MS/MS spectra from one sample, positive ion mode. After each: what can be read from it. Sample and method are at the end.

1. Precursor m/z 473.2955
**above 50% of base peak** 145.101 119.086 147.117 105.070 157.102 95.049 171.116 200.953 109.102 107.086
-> Low-mass fragments fit 171.116 C13H15+, 157.102 C12H13+, 147.117 C11H15+, 145.101 C11H13+, 119.086 C9H11+, 109.102 C8H13+, 107.086 C8H11+, 105.070 C8H9+, 95.049 C6H7O+. Candidate ion formulas, none certain: C21H45O11+, score 0.49. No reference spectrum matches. Retention time: 426 s.

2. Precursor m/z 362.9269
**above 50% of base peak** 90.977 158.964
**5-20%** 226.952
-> Reads as salt cluster ion (C5H5O10Na6+). Estimated probability 0.94. Retention time: 444 s.

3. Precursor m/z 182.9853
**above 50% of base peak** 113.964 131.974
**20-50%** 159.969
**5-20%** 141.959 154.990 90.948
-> Likely inorganic or metal-containing ion. Estimated probability 0.80. Retention time: 400 s.

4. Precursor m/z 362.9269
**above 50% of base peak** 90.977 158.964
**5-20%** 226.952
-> Reads as salt cluster ion (C5H5O10Na6+). Estimated probability 0.94. Retention time: 462 s.

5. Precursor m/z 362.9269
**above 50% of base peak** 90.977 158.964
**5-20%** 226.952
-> Reads as salt cluster ion (C5H5O10Na6+). Estimated probability 0.94. Retention time: 433 s.

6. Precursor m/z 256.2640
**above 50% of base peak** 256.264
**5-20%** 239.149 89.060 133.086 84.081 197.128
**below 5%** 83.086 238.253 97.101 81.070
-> Tentative composition C16H34NO+. Retention time: 489 s.

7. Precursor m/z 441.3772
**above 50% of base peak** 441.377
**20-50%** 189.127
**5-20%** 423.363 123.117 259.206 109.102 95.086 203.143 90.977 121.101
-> Low-mass fragments fit 123.117 C9H15+, 121.101 C9H13+, 109.102 C8H13+, 95.086 C7H11+. No formula scored well. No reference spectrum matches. Retention time: 472 s.

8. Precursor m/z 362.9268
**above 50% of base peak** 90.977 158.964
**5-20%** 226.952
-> Reads as salt cluster ion (C5H5O10Na6+). Estimated probability 0.94. Retention time: 510 s.

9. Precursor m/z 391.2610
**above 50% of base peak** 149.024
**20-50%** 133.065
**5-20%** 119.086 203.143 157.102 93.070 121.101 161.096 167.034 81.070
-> Tentative composition C27H35O2+. Estimated probability 0.61. Retention time: 413 s.
Peaks: 81.070 C6H9+ | 93.070 C7H9+ | 119.086 C9H11+ | 121.101 C9H13+ | 133.065 C9H9O+ | 157.102 C12H13+ | 161.096 C11H13O+ | 203.143 C14H19O+
Chance of each structure for C27H34O2 [M+H]+: CC(C=CC=O)=CC=CC=C(C)C=CC=C(C)C=CC1=C(C)C(=O)CCC1(C)C (in silico): 0.21 | something else: 0.79

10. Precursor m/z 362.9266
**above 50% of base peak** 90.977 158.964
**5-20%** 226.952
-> Reads as salt cluster ion (C5H5O10Na6+). Estimated probability 0.94. Retention time: 455 s.

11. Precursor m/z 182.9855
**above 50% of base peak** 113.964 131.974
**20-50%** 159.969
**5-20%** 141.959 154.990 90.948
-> Likely inorganic or metal-containing ion. Estimated probability 0.80. Retention time: 410 s.

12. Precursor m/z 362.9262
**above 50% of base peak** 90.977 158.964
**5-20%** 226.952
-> Reads as salt cluster ion (C5H5O10Na6+). Estimated probability 0.94. Retention time: 515 s.

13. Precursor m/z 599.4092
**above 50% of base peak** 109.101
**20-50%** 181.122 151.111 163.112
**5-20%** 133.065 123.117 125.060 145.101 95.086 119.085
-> Tentative composition C40H55O4+. Another ion of the same compound would help confirm this. Estimated probability 0.70. Retention time: 527 s.
Peaks: 95.086 C7H11+ | 109.101 C8H13+ | 119.085 C9H11+ | 123.117 C9H15+ | 125.060 C7H9O2+ | 133.065 C9H9O+ | 145.101 C11H13+ | 151.111 C10H15O+ | 163.112 C11H15O+ | 181.122 C11H17O2+

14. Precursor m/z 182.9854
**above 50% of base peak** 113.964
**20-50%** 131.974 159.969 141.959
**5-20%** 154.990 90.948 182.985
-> Likely inorganic or metal-containing ion. Estimated probability 0.80. Retention time: 421 s.

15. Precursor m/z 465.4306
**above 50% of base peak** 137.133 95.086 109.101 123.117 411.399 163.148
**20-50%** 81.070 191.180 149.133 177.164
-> Likely formula C30H56O3 ([M+H]+, ion C30H57O3+). Estimated probability 0.87. Retention time: 485 s.
Peaks: 81.070 C6H9+ | 95.086 C7H11+ | 109.101 C8H13+ | 123.117 C9H15+ | 137.133 C10H17+ | 149.133 C11H17+ | 163.148 C12H19+ | 177.164 C13H21+ | 191.180 C14H23+ | 411.399 C30H51+ (3 H2O lost)

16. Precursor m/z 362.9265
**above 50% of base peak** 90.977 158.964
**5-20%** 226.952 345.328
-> Likely inorganic or metal-containing ion. Estimated probability 0.80. Retention time: 439 s.

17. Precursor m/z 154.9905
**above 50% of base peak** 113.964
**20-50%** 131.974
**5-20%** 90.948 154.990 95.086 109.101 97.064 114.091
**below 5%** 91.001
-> Reads as iron adduct ion (FeC4H7N2O+). Estimated probability 0.92. Retention time: 409 s.

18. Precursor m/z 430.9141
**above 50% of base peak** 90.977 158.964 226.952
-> Reads as salt cluster ion (C6H6O12Na7+). Estimated probability 0.84. Retention time: 462 s.

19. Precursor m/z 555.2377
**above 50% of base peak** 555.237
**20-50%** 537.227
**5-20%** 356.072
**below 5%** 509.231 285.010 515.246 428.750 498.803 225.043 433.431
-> Likely formula C33H32N4O3 ([M+Na]+, ion C33H32N4NaO3+). Likely class: Tetrapyrroles and derivatives. Another ion of the same compound would help confirm this. Estimated probability 0.75. Retention time: 452 s.
Peaks: 509.231 C32H30N4NaO+ (CH2O2 lost) | 515.246 C33H31N4O2+ (HNaO lost) | 537.227 C33H30N4NaO2+ (H2O lost) | 555.237 C33H32N4NaO3+ (precursor)

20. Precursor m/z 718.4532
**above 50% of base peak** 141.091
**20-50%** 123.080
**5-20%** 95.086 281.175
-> Candidate ion formulas, none certain: C40H64NO10+, score 0.76. If C40H64NO10+: fragment formulas: 281.175 C16H25O4+, 141.091 C8H13O2+, 123.080 C8H11O+, 95.086 C7H11+. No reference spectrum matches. Retention time: 521 s.

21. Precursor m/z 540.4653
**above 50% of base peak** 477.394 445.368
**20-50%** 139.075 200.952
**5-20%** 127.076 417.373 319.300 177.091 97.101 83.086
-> Low-mass fragments fit 127.076 C7H11O2+, 97.101 C7H13+, 83.086 C6H11+. Candidate ion formulas, none certain: C32H62NO5+, score 0.09. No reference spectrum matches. Retention time: 529 s.

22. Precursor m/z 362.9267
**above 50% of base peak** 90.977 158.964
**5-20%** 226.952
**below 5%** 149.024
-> Reads as salt cluster ion (C5H5O10Na6+). Estimated probability 0.94. Retention time: 503 s.

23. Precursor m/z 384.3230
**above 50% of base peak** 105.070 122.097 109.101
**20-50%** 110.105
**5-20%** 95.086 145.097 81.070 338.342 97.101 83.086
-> Low-mass fragments fit 145.097 C6H13N2O2+, 122.097 C8H12N+, 109.101 C8H13+, 105.070 C8H9+, 97.101 C7H13+, 95.086 C7H11+, 83.086 C6H11+, 81.070 C6H9+. Candidate ion formulas, none certain: C21H42N3O3+, score 0.25. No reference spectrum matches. Retention time: 474 s.

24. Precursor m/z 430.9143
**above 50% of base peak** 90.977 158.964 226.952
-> Reads as salt cluster ion (C6H6O12Na7+). Estimated probability 0.84. Retention time: 504 s.

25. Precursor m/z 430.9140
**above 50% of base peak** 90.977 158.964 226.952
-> Reads as salt cluster ion (C6H6O12Na7+). Estimated probability 0.84. Retention time: 478 s.

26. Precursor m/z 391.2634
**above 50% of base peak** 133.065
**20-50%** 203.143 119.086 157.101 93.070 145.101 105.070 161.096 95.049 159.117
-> Tentative composition C27H35O2+. Estimated probability 0.61. Retention time: 408 s.
Peaks: 93.070 C7H9+ | 95.049 C6H7O+ | 105.070 C8H9+ | 119.086 C9H11+ | 133.065 C9H9O+ | 145.101 C11H13+ | 157.101 C12H13+ | 159.117 C12H15+ | 161.096 C11H13O+ | 203.143 C14H19O+
Chance of each structure for C27H34O2 [M+H]+: CC(C=CC=O)=CC=CC=C(C)C=CC=C(C)C=CC1=C(C)C(=O)CCC1(C)C (in silico): 0.21 | something else: 0.79

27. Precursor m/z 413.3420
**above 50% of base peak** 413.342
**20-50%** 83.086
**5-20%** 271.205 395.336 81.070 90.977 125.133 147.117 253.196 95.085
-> Likely formula C28H44O2 ([M+H]+, ion C28H45O2+). Likely class: Steroids and steroid derivatives. Estimated probability 0.89. Retention time: 506 s.
Peaks: 81.070 C6H9+ | 83.086 C6H11+ | 95.085 C7H11+ | 125.133 C9H17+ | 147.117 C11H15+ | 253.196 C19H25+ | 271.205 C19H27O+ | 413.342 C28H45O2+ (precursor)
Chance of each structure for C28H44O2 [M+H]+: 25-hydroxyvitamin D2, C=C1CCC(O)CC1=CC=C1CCCC2(C)C1CCC2C(C)C=CC(C)C(C)(C)O: 0.05 | CC(C)C(C)C=CC(C)C1CC(=O)C2=C3CCC4CC(O)CCC4(C)C3CCC21C: 0.03 | Tylopiol A, CC(C)C(C)C=CC(C)C1CCC2C3=CCC4CC(O)CCC4(C)C(=CCC21C)O3: 0.03 | something else: 0.89

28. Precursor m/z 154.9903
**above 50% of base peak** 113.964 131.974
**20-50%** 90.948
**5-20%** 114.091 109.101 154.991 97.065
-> Reads as iron adduct ion (FeC4H7N2O+). Estimated probability 0.92. Retention time: 403 s.

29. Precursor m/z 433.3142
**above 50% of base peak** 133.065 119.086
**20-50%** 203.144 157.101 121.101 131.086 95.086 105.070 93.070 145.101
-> Candidate ion formulas, none certain: C27H45O2S+, score 0.51. If C27H45O2S+: main product ions: 203.144 C14H19O+, 157.101 C12H13+, 145.101 C11H13+, 133.065 C9H9O+, 131.086 C10H11+, 121.101 C9H13+, 119.086 C9H11+, 105.070 C8H9+, 95.086 C7H11+, 93.070 C7H9+. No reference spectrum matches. Retention time: 440 s.

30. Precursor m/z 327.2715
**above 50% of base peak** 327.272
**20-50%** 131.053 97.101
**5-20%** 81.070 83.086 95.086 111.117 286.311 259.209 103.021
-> Neutral losses: C5H8 to 259.209. Low-mass fragments fit 111.117 C8H15+, 97.101 C7H13+, 95.086 C7H11+, 83.086 C6H11+, 81.070 C6H9+. Candidate ion formulas, none certain: C20H39OS+, score 0.14. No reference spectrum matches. Retention time: 453 s.

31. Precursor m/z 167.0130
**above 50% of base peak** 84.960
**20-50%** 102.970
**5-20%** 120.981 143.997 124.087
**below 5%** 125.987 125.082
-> Likely inorganic or metal-containing ion. Estimated probability 0.80. Retention time: 485 s.

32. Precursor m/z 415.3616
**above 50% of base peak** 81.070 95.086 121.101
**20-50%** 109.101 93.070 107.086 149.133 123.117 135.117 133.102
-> Low-mass fragments fit 149.133 C11H17+, 135.117 C10H15+, 133.102 C10H13+, 123.117 C9H15+, 121.101 C9H13+, 109.101 C8H13+, 107.086 C8H11+, 95.086 C7H11+, 93.070 C7H9+, 81.070 C6H9+. Candidate ion formulas, none certain: C25H51O2S+, score 0.15. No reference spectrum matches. Retention time: 475 s.

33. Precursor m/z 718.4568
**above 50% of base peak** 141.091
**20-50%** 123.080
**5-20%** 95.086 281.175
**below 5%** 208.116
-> Low-mass fragments fit 141.091 C8H13O2+, 123.080 C8H11O+, 95.086 C7H11+. Candidate ion formulas, none certain: C37H68NO10S+, score 0.15. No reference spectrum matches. Retention time: 522 s.

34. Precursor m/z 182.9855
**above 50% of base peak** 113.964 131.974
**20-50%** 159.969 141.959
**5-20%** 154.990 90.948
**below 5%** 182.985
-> Likely inorganic or metal-containing ion. Estimated probability 0.80. Retention time: 416 s.

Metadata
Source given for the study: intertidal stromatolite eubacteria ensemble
MS platform: Q Exactive
Preparation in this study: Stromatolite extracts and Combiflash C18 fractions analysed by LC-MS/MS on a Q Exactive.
Setting: intertidal pool
Data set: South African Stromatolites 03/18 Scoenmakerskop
